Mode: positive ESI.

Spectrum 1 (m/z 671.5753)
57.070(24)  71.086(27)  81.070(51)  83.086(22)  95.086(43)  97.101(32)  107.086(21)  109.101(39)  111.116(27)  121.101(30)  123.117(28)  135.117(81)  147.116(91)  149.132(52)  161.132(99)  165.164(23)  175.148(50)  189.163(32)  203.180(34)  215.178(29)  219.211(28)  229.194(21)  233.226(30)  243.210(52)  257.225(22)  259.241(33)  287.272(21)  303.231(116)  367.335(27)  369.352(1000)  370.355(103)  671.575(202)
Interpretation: Small ions: 161.132 C12H17+, 149.132 C11H17+, 147.116 C11H15+, 135.117 C10H15+, 81.070 C6H9+. Ranked ion formulas (unconfirmed): C40H80O5P+ 0.45; C45H76NaO2+ 0.24; C47H75O2+ 0.19. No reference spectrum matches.

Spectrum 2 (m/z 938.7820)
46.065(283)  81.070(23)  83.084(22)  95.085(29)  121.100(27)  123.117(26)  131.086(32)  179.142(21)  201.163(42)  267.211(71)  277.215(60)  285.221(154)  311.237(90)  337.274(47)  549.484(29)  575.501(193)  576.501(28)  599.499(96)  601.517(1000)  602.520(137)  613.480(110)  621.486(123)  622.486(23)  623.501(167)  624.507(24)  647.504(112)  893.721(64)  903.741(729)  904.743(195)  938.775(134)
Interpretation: Tentative composition C59H104NO7+. (p = 0.56).
Peaks: 201.163 C15H21+; 267.211 C20H27+; 277.215 C18H29O2+; 285.221 C20H29O+; 311.237 C22H31O+; 337.274 C21H37O3+; 575.501 C37H67O4+; 601.517 C39H69O4+; 613.480 C39H65O5+; 621.486 C41H65O4+; 623.501 C41H67O4+; 893.721 C57H97O7+; 903.741 C59H99O6+; 938.775 precursor

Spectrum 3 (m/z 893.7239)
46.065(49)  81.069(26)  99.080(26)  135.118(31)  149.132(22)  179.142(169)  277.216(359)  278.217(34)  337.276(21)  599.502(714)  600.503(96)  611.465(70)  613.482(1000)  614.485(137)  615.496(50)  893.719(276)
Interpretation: Tentative composition C57H97O7+. This ion alone may not settle the call. (p = 0.81).
Peaks: 179.142 C12H19O+; 277.216 C18H29O2+; 599.502 C39H67O4+; 611.465 C39H63O5+; 613.482 C39H65O5+; 615.496 C39H67O5+; 893.719 precursor

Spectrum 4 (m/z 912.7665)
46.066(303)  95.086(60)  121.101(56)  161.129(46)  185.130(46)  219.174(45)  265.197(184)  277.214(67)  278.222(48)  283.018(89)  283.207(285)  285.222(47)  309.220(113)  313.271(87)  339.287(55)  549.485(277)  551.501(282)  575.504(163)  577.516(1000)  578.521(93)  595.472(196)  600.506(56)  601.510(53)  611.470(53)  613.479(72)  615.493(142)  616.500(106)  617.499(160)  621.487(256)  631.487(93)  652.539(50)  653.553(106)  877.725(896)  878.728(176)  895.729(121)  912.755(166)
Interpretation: Tentative composition C57H102NO7+.

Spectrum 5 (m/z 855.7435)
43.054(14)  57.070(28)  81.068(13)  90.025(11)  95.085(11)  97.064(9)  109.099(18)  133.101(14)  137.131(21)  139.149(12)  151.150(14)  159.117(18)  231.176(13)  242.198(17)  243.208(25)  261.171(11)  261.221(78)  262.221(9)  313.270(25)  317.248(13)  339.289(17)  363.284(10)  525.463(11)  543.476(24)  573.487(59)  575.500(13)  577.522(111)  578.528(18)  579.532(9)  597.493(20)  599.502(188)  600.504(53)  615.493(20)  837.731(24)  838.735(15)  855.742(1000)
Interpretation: Ion C55H99O6+, likely [M+H]+ of C55H98O6; structure open. Class: Glycerolipids. (p = 0.76).
Peaks: 43.054 C3H7+; 57.070 C4H9+; 95.085 C7H11+; 97.064 C6H9O+; 133.101 C10H13+; 139.149 C10H19+; 159.117 C12H15+; 261.221 C18H29O+; 339.289 C21H39O3+; 543.476 C36H63O3+; 573.487 C37H65O4+; 579.532 C37H71O4+; 599.502 C39H67O4+; 837.731 C55H97O5+; 855.742 precursor

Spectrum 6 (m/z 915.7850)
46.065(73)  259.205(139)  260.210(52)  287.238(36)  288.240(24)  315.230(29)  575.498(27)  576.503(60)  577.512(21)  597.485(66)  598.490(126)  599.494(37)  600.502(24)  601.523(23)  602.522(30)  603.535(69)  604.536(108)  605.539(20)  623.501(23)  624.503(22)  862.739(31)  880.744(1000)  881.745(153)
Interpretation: Mass differences fit H2O + NH3 to 880.744. Small ions: 46.065 C2H8N+. Formula: undetermined. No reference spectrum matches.

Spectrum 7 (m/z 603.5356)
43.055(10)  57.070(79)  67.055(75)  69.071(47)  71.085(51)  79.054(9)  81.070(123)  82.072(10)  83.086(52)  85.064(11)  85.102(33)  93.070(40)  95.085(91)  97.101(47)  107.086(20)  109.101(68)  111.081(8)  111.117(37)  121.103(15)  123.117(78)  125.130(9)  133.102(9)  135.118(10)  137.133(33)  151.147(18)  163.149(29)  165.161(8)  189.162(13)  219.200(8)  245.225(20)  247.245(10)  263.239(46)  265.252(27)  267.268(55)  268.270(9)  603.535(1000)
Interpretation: Ion C39H71O4+, likely [M+H-H2O]+ of C39H72O5; structure open. Class: Glycerolipids. (p = 0.86).
Peaks: 43.055 C3H7+; 57.070 C4H9+; 67.055 C5H7+; 69.071 C5H9+; 71.085 C5H11+; 79.054 C6H7+; 81.070 C6H9+; 83.086 C6H11+; 85.064 C5H9O+; 85.102 C6H13+; 93.070 C7H9+; 95.085 C7H11+; 97.101 C7H13+; 107.086 C8H11+; 109.101 C8H13+; 111.081 C7H11O+; 111.117 C8H15+; 123.117 C9H15+; 133.102 C10H13+; 137.133 C10H17+; 265.252 C18H33O+; 267.268 C18H35O+; 603.535 precursor

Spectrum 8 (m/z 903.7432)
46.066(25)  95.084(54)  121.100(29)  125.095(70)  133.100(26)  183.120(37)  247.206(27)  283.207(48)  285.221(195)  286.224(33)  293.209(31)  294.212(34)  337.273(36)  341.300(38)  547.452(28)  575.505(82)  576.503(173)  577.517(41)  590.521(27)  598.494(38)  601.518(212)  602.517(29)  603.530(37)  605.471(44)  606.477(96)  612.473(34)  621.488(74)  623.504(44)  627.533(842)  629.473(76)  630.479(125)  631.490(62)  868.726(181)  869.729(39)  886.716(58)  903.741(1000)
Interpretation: Tentative composition C59H99O6+.
Peaks: 125.095 C8H13O+; 285.221 C20H29O+; 337.273 C21H37O3+; 575.505 C37H67O4+; 577.517 C37H69O4+; 601.518 C39H69O4+; 621.488 C41H65O4+; 623.504 C41H67O4+; 627.533 C41H71O4+; 868.726 C59H96O4+•; 903.741 precursor

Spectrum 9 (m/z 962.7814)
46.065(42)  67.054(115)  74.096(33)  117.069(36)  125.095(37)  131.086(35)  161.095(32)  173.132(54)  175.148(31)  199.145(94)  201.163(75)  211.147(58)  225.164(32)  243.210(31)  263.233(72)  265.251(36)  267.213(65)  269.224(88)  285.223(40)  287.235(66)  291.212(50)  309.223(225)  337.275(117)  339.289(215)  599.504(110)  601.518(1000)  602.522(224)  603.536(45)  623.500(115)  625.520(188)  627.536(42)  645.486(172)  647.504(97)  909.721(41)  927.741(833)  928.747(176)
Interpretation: Mass differences fit H2O + NH3 to 927.741. Small ions: 173.132 C13H17+, 67.054 C5H7+. Formula: undetermined. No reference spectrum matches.

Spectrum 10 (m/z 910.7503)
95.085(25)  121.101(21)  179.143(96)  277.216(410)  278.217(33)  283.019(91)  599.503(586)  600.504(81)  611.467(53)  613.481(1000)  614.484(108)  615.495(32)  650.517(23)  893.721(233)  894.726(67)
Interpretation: Tentative composition C55H101NNaO7+. This ion alone may not settle the call. (p = 0.87).
Peaks: 179.143 C12H19O+; 277.216 C18H29O2+; 599.503 C39H67O4+; 893.721 C55H98NaO7+

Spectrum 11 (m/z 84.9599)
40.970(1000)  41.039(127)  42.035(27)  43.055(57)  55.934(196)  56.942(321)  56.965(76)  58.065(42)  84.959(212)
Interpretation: Likely inorganic or metal-containing ion. (p = 0.80).

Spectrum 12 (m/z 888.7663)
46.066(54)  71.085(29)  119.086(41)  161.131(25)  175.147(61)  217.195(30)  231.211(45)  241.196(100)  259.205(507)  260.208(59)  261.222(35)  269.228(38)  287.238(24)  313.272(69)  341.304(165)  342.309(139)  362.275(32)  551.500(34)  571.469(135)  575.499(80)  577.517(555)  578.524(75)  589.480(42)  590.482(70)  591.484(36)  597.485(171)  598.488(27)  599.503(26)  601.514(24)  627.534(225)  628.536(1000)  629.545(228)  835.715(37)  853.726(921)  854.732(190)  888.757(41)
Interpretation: Composition C55H102NO7+; not identified further. Class: Glycerolipids. (p = 0.95).
Peaks: 119.086 C9H11+; 175.147 C13H19+; 231.211 C17H27+; 259.205 C18H27O+; 341.304 C21H41O3+; 577.517 C37H69O4+; 589.480 C37H65O5+; 627.534 C41H71O4+; 853.726 C55H97O6+; 854.732 C55H98O6+•; 888.757 precursor

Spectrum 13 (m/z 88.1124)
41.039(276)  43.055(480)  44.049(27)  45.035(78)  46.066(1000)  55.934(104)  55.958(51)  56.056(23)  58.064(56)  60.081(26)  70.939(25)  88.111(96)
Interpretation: Ion C5H14N+, likely [M+H]+ of C5H13N; structure open. Class: Organonitrogen compounds. (p = 0.89).
Candidates for C5H13N [M+H]+, with the chance of each: N-ethylpropan-1-amine, CCCNCC (16%); N,N-dimethylpropan-1-amine, CCCN(C)C (8%); N-ethylpropan-2-amine, CCNC(C)C (4%); methanidyl-methyl-propan-2-ylazanium, [CH2-][NH+](C)C(C)C (3%); not listed (69%)
Peaks: 41.039 C3H5+; 43.055 C3H7+; 46.066 C2H8N+; 88.111 precursor

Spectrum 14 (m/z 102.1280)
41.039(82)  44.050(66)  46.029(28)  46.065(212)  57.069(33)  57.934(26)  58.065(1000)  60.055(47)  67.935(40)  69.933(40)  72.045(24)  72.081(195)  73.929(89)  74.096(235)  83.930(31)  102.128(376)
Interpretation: [M+H]+ of C6H15N, probably Triethylamine, CCN(CC)CC. Class: Organonitrogen compounds. (p = 0.79).
Candidates for C6H15N [M+H]+, with the chance of each: Triethylamine, CCN(CC)CC (79%); not listed (21%)
Peaks: 41.039 C3H5+; 44.050 C2H6N+; 46.065 C2H8N+; 58.065 C3H8N+; 72.081 C4H10N+; 74.096 C4H12N+; 102.128 precursor

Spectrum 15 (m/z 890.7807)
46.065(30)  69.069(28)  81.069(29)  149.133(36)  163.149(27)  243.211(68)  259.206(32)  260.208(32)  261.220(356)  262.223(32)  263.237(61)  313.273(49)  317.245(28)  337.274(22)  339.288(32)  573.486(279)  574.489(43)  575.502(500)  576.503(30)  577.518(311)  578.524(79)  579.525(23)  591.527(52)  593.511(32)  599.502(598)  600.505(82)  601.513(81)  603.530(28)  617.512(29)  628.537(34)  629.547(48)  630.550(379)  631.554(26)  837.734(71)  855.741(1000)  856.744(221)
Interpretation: Tentative composition C55H104NO7+.
Peaks: 243.211 C18H27+; 261.220 C18H29O+; 263.237 C18H31O+; 313.273 C19H37O3+; 573.486 C37H65O4+; 575.502 C37H67O4+; 577.518 C37H69O4+; 837.734 C55H97O5+; 855.741 C55H99O6+

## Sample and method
Species: Homo sapiens
Mass spectrometer: 6545 Q-TOF LC/MS
Dose: 25 uL injection
Project: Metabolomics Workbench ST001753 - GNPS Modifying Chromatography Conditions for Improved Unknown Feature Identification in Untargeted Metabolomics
